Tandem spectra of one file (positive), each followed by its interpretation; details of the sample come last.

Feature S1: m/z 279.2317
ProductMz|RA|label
79.0548|182|C6H7+
81.0705|869|C6H9+
83.0861|219|C6H11+
93.0703|375|C7H9+
95.0860|999|C7H11+
105.0702|145|C8H9+
107.0859|382|C8H11+
109.1015|659|C8H13+
119.0857|203|C9H11+
121.1013|432|
123.1170|264|C9H15+
127.1118|698|C8H15O+
131.0873|129|
133.1012|200|
135.1168|474|
137.1326|134|C10H17+
147.1168|173|
149.0253|236|
149.1325|208|C11H17+
161.1324|146|C12H17+
163.1118|148|C11H15O+
219.1203|152|
243.2104|154|C18H27+
261.0909|799|
261.2255|377|
262.0947|351|
263.1121|135|
279.2316|940|C18H31O2+ (precursor)
Assignment: Probably FA 18:3, C18H30O2, as [M+H]+. (p = 0.79). RT 4.6 min.

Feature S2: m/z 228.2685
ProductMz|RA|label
81.0704|23|
83.0869|15|
93.0712|11|
95.0860|34|
97.1025|10|
100.0397|16|
107.0870|10|
109.1028|35|
116.1436|214|C7H18N+
117.1472|19|
119.0870|13|
121.1029|9|
131.0871|10|
133.1030|12|
135.1185|8|
144.1764|8|
145.1028|13|
147.1186|12|
148.0872|15|
159.1190|8|
163.9403|15|
175.1507|10|
181.9533|10|
186.1108|11|
211.1300|9|
211.1513|8|
212.1645|61|
228.2684|999|C15H34N+ (precursor)
Assignment: Composition C15H34N+; not identified further. Likely class: Organonitrogen compounds. A better scan would help confirm this. (p = 0.95). RT 4.6 min.

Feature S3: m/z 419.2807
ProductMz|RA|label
81.0705|75|C6H9+
90.0387|47|
93.0704|72|C7H9+
95.0860|89|C7H11+
99.0445|41|C5H7O2+
105.0703|43|C8H9+
107.0859|74|C8H11+
109.0664|31|
109.1028|58|
119.0857|48|C9H11+
121.1015|62|
131.0858|29|C10H11+
133.1012|51|
135.1169|49|
145.1016|37|
147.1169|56|
149.1345|30|
153.0407|26|
159.1190|39|
161.1326|34|C12H17+
171.1171|27|C13H15+
173.1324|25|C13H17+
272.0829|52|
273.0900|58|
275.0523|37|
401.2679|121|C25H37O4+
402.2673|40|
419.2786|999|C25H39O5+ (precursor)
Assignment: Best ion formula, uncertain: C25H39O5+. (p = 0.80). RT 4.5 min.

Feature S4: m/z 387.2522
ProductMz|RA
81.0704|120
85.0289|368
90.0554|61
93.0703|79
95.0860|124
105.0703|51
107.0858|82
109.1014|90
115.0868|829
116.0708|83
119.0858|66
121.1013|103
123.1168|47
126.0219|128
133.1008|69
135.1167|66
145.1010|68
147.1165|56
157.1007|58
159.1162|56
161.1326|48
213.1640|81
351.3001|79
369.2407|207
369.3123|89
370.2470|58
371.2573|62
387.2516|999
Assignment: Best ion formula, uncertain: C24H35O4+. A better scan would help confirm this. RT 4.6 min.

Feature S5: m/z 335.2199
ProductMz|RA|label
81.0704|111|C6H9+
83.0861|121|C6H11+
93.0704|63|C7H9+
95.0608|30|
95.0860|128|C7H11+
97.0652|28|C6H9O+
97.1016|88|C7H13+
105.0701|29|C8H9+
107.0858|71|C8H11+
109.1015|74|C8H13+
111.0807|34|C7H11O+
111.1172|27|C8H15+
113.0712|56|
119.0857|28|C9H11+
121.1013|95|
123.1169|52|C9H15+
125.0962|29|C8H13O+
133.1012|34|
135.1168|72|
145.1009|28|
149.1324|52|C11H17+
163.1481|32|C12H19+
219.2106|40|C16H27+
237.2211|35|C16H29O+
271.2052|36|C17H28NaO+
289.2157|34|C17H30NaO2+
317.2112|55|C18H30NaO3+
335.2188|999|C18H32NaO4+ (precursor)
Assignment: A weak lead: FA 18:2;O2, C18H32O4, [M+Na]+. (p = 0.65). RT 4.6 min.

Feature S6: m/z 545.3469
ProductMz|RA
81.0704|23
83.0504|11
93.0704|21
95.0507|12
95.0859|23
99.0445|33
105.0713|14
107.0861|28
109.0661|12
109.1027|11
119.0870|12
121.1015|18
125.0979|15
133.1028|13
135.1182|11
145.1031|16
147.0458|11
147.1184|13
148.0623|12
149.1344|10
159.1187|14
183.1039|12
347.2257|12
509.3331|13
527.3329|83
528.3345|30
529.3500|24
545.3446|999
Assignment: Low-mass fragments fit 109.0661 C7H9O+, 107.0861 C8H11+, 95.0859 C7H11+, 93.0704 C7H9+, 83.0504 C5H7O+, 81.0704 C6H9+. RT 4.4 min.

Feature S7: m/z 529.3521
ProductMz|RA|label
81.0705|31|C6H9+
83.0496|16|C5H7O+
93.0703|41|C7H9+
95.0505|15|
95.0859|27|C7H11+
99.0445|26|C5H7O2+
105.0714|21|
107.0858|34|C8H11+
109.0660|14|C7H9O+
109.1014|20|C8H13+
119.0871|21|
121.1014|26|
130.0515|13|
131.0859|18|C10H11+
133.1013|20|
135.1166|19|
145.1011|26|
147.1167|18|
148.0607|17|
149.0980|15|
159.1189|15|
184.1153|42|
343.2128|16|C18H31O6+
457.2995|14|
511.3393|60|C32H47O5+
512.3428|32|
513.3613|20|
529.3508|999|C32H49O6+ (precursor)
Assignment: Best ion formula, uncertain: C32H49O6+. Another ion of the same compound would help confirm this. (p = 0.70). RT 4.6 min.

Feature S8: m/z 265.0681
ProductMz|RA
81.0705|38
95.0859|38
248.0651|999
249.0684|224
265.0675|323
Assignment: Ranked ion formulas (unconfirmed): C17H13OS+ (59% of fragment height); C8H13N2O8+ (49% of fragment height). RT 4.6 min.

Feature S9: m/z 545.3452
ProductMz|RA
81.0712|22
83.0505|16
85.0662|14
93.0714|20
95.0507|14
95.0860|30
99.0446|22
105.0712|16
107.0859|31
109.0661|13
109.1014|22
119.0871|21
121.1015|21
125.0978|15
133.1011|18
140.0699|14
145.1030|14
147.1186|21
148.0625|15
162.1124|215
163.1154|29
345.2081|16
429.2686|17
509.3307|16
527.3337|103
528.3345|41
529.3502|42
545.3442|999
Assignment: Neutral losses: H2O to 527.3337. Low-mass fragments fit 109.1014 C8H13+, 109.0661 C7H9O+, 107.0859 C8H11+, 95.0860 C7H11+. RT 4.5 min.

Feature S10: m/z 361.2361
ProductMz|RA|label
81.0704|215|C6H9+
91.0547|80|C7H7+
93.0703|168|C7H9+
95.0860|263|C7H11+
99.0445|73|C5H7O2+
105.0702|124|C8H9+
107.0858|203|C8H11+
109.1015|195|C8H13+
117.0700|76|C9H9+
119.0858|183|C9H11+
121.1014|198|
125.0962|75|C8H13O+
131.0854|96|C10H11+
133.1012|162|
135.1169|136|
145.1012|120|
147.1168|127|
149.0961|81|C10H13O+
149.1327|87|C11H17+
157.1012|78|C12H13+
159.1167|126|
161.1323|71|C12H17+
173.1327|82|C13H17+
215.1430|190|
279.2319|77|
343.2264|174|C20H32NaO3+
345.2443|74|
361.2352|999|C20H34NaO4+ (precursor)
Assignment: Best ion formula, uncertain: C20H34NaO4+. (p = 0.56). RT 4.6 min.

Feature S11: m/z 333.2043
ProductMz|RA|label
81.0704|98|C6H9+
83.0861|33|C6H11+
85.1017|47|C6H13+
93.0704|59|C7H9+
95.0859|114|C7H11+
97.1016|33|C7H13+
105.0701|36|C8H9+
107.0858|67|C8H11+
109.1014|79|C8H13+
113.0963|64|C7H13O+
119.0857|49|C9H11+
121.1012|73|
123.1170|44|C9H15+
133.1012|61|
135.1168|53|
145.1011|48|
147.1167|61|
149.1324|33|C11H17+
159.1166|44|
161.1324|35|C12H17+
194.1151|90|
271.2052|62|C17H28NaO+
279.2317|150|
280.2350|60|
299.2005|33|
315.1993|41|
317.2106|63|
333.2034|999|C18H30NaO4+ (precursor)
Assignment: Likely formula C18H30O4 ([M+Na]+, ion C18H30NaO4+). (p = 0.89). RT 4.5 min.

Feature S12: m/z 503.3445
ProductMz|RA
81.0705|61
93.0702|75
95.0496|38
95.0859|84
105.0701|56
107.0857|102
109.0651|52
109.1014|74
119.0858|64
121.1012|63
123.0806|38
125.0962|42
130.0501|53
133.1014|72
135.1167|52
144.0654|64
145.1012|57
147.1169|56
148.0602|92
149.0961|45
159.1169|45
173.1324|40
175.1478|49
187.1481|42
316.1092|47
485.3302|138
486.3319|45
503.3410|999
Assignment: Low-mass fragments fit 173.1324 C13H17+, 144.0654 C6H10NO3+, 130.0501 C5H8NO3+, 119.0858 C9H11+, 109.1014 C8H13+, 107.0857 C8H11+, 105.0701 C8H9+, 95.0859 C7H11+, 93.0702 C7H9+, 81.0705 C6H9+. RT 4.5 min.

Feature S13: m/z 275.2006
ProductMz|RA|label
79.0555|122|
81.0704|253|C6H9+
91.0556|156|
93.0703|509|C7H9+
95.0859|303|C7H11+
105.0702|312|C8H9+
107.0858|357|C8H11+
109.1014|176|C8H13+
119.0857|271|C9H11+
121.1013|363|
131.0855|134|C10H11+
133.1012|303|
135.1168|221|
145.1012|207|
147.1168|226|
149.0980|128|
149.1344|128|
159.1167|215|
161.0961|122|C11H13O+
161.1345|123|
163.1115|145|C11H15O+
173.1325|165|C13H17+
245.0958|400|
257.1000|121|
257.1938|145|
258.0495|999|
259.0566|253|
259.1155|165|
Assignment: Composition C18H27O2+; not identified further. (p = 1.00). RT 4.6 min.

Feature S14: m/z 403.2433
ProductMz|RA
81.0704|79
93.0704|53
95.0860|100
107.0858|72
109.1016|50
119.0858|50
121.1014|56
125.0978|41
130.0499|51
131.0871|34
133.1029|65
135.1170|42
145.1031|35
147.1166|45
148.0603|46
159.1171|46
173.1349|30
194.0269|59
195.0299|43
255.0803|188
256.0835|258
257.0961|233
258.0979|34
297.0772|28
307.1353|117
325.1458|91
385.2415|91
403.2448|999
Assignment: Low-mass fragments fit 130.0499 C5H8NO3+, 119.0858 C9H11+, 109.1016 C8H13+, 107.0858 C8H11+, 95.0860 C7H11+, 93.0704 C7H9+, 81.0704 C6H9+. RT 4.4 min.

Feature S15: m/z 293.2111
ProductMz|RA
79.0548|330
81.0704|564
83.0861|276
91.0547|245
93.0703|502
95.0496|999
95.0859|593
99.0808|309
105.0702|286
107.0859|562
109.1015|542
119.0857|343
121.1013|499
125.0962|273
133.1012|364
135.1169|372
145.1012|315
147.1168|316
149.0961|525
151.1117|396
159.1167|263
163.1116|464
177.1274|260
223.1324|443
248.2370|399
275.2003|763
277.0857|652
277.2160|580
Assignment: Neutral losses: H2O to 275.2003. Low-mass fragments fit 119.0857 C9H11+, 109.1015 C8H13+, 107.0859 C8H11+, 105.0702 C8H9+, 95.0859 C7H11+, 93.0703 C7H9+, 91.0547 C7H7+, 83.0861 C6H11+, 81.0704 C6H9+, 79.0548 C6H7+. RT 4.5 min.

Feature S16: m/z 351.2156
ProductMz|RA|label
79.0548|25|C6H7+
81.0704|73|C6H9+
83.0862|23|C6H11+
93.0703|51|C7H9+
95.0860|81|C7H11+
105.0714|33|
107.0859|60|C8H11+
109.1027|56|
119.0857|42|C9H11+
121.1013|58|
123.1170|27|C9H15+
126.0235|27|
131.0856|25|C10H11+
133.1011|41|
135.1185|41|
145.1010|36|
147.1168|32|
149.0961|42|C10H13O+
149.1345|23|
151.1134|23|
159.1190|28|
161.1325|29|C12H17+
173.1327|26|C13H17+
174.0574|32|
230.1398|78|
271.2050|38|C19H27O+
335.1991|28|
351.2147|999|C20H31O5+ (precursor)
Assignment: Composition C20H31O5+; not identified further. A better scan would help confirm this. (p = 0.96). RT 4.5 min.

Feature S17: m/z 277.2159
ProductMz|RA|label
79.0548|140|C6H7+
81.0704|346|C6H9+
83.0861|93|C6H11+
93.0703|283|C7H9+
95.0860|379|C7H11+
105.0702|162|C8H9+
107.0859|270|C8H11+
109.1014|272|C8H13+
119.0857|169|C9H11+
121.1013|263|
123.1170|110|C9H15+
133.1012|181|
135.1168|267|
137.0961|100|C9H13O+
145.1030|101|
147.1167|141|
149.0233|140|
149.1326|169|C11H17+
159.1169|112|
161.1324|109|C12H17+
163.1115|98|C11H15O+
219.0837|117|
219.1169|203|
233.0960|98|
259.1154|119|
259.2095|105|
261.0908|999|
261.2253|102|
Assignment: Composition C18H29O2+; not identified further. (p = 1.00). RT 4.6 min.

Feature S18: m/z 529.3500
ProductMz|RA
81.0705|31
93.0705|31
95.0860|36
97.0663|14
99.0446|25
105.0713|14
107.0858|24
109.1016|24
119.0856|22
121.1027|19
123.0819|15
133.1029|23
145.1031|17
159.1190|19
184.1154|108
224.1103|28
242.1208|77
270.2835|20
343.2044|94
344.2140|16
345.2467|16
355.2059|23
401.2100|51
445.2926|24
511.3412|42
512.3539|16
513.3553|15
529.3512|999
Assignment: Neutral losses: H2O to 511.3412. Low-mass fragments fit 119.0856 C9H11+, 109.1016 C8H13+, 107.0858 C8H11+, 95.0860 C7H11+, 93.0705 C7H9+, 81.0705 C6H9+. RT 4.4 min.

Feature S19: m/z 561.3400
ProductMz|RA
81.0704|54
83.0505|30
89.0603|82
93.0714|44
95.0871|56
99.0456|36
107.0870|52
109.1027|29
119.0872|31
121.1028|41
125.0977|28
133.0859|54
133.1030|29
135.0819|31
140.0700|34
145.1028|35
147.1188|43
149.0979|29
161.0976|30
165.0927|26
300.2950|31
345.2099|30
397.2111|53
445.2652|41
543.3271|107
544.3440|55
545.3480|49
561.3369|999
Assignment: Best ion formula, uncertain: C30H50NaO8+. This spectrum alone may not be enough to confirm it. RT 4.4 min.

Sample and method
Source given for the study: Homo sapiens
Acquired on: Q Exactive
Preparation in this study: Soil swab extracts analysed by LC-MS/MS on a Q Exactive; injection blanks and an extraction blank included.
Time: 10 days since placement
Health: post rupture
Treatment: corpse decomposition
Setting: pine forest
Material: soil beneath corpse left hip
Data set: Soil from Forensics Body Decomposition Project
Tags: Corpse, Swab, Decomposition
Repository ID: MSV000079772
